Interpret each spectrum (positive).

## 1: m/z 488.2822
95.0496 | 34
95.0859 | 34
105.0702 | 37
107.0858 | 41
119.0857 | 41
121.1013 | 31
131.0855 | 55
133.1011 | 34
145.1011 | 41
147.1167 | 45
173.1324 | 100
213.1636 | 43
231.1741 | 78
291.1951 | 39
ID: Ion C24H42NO9+, likely [M+NH4]+ of C24H38O9; structure open. This scan alone may not settle the call. tR 4.8 min.
Peak assignments: 291.1951 C18H27O3+ | 231.1741 C16H23O+ | 213.1636 C16H21+ | 173.1324 C13H17+ | 147.1167 C11H15+ | 145.1011 C11H13+ | 131.0855 C10H11+ | 121.1013 C9H13+ | 119.0857 C9H11+ | 107.0858 C8H11+ | 105.0702 C8H9+ | 95.0859 C7H11+ | 95.0496 C6H7O+

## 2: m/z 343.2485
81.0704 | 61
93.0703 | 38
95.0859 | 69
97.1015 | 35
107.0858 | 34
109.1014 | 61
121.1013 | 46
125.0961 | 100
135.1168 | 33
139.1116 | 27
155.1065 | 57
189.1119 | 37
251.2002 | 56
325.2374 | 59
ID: Ion C19H35O5+, likely [M+H]+ of C19H34O5; structure open. tR 4.9 min.
Peak assignments: 325.2374 C19H33O4+ (loss of H2O) | 251.2002 C16H27O2+ (loss of C3H8O3) | 189.1119 C9H17O4+ | 155.1065 C9H15O2+ | 139.1116 C9H15O+ | 135.1168 C10H15+ | 125.0961 C8H13O+ | 121.1013 C9H13+ | 109.1014 C8H13+ | 107.0858 C8H11+ | 97.1015 C7H13+ | 95.0859 C7H11+ | 93.0703 C7H9+ | 81.0704 C6H9+

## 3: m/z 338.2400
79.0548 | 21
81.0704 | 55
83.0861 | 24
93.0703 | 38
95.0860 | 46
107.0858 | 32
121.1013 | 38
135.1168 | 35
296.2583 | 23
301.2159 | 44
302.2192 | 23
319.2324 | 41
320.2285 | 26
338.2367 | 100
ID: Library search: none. Formula: undetermined. Neutral losses: 2 H2O to 302.2192. By mass alone: 135.1168 C10H15+, 121.1013 C9H13+, 107.0858 C8H11+, 95.0860 C7H11+, 93.0703 C7H9+, 83.0861 C6H11+, 81.0704 C6H9+, 79.0548 C6H7+. tR 4.9 min.

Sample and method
Species: Homo sapiens
Mass spectrometer: Q Exactive
Preparation in this study: Dry skin swabs extracted and analysed by LC-MS on a Q Exactive; injection and extraction blanks included.
Sample: time: 16 days since placement; material: skin swab, left hip (dry swab); clinical group: post rupture
Data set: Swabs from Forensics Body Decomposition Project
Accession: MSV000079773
